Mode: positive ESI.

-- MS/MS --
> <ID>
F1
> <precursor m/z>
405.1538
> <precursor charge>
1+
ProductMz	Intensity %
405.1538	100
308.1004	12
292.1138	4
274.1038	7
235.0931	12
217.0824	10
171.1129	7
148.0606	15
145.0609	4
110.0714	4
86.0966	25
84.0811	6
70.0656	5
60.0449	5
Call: [M+K]+ of C17H26N4O5; a weak lead is NCC(=O)N1CCCC1C(=O)N1CCCC1C(=O)N1CCCC1C(=O)O or something close to it. Class: Polypeptides. This ion alone may not settle the call. (p = 0.54). It comes off at 23 s.
Peaks:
  60.0449 C2H6NO+
  70.0656 C4H8N+
  84.0811 C5H10N+
  86.0966 C5H12N+
  110.0714 C5H8N3+
  145.0609 C5H9N2O3+
  148.0606 C5H10NO4+
  171.1129 C8H15N2O2+
  217.0824 C8H13N2O5+
  308.1004 C12H19KN3O4+ (C5H7NO lost)
  405.1538 precursor

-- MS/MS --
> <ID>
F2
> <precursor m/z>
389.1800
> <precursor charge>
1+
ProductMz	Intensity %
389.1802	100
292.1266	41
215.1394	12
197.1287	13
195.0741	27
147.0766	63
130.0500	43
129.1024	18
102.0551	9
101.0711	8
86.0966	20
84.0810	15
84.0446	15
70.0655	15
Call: Likely formula C17H26N4O5 ([M+Na]+, ion C17H26N4NaO5+). Class: Polypeptides. This scan alone may not settle the call. (p = 0.90). It comes off at 24 s.
Possible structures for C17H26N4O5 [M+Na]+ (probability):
  NCC(=O)N1CCCC1C(=O)N1CCCC1C(=O)N1CCCC1C(=O)O 0.43
  something else 0.57
Peaks:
  70.0655 C4H8N+
  84.0446 C4H6NO+
  84.0810 C5H10N+
  86.0966 C5H12N+
  101.0711 C4H9N2O+
  102.0551 C4H8NO2+
  129.1024 C6H13N2O+
  130.0500 C5H8NO3+
  147.0766 C5H11N2O3+
  195.0741 C7H12N2NaO3+
  197.1287 C10H17N2O2+
  215.1394 C10H19N2O3+
  292.1266 C12H19N3NaO4+ (C5H7NO lost)
  389.1802 precursor

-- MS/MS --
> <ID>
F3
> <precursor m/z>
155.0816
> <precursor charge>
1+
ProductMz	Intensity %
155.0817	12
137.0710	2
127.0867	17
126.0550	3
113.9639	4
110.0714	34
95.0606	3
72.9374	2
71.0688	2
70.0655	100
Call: [M+H]+ of C7H10N2O2; a weak lead is Cyclo-prolylglycine, O=C1NCC(=O)N2CCCC12 or something close to it. Class: Carboxylic acids and derivatives. (p = 0.63). It comes off at 24 s.
Possible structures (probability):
  Cyclo-prolylglycine, O=C1NCC(=O)N2CCCC12 as [M+H]+ 0.63
  Glycyl-L-proline, NCC(=O)N1CCCC1C(=O)O as [M+H-H2O]+ 0.04
  something else 0.33
Peaks:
  70.0655 C4H8N+ (C3H3NO2 lost)
  127.0867 C6H11N2O+ (CO lost)
  155.0817 precursor

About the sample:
Species: Homo sapiens
Mass spectrometer: Q Exactive
Sample: extract: 80% methanol; time: waking; material: saliva
Project: SEED - Saliva Dataset
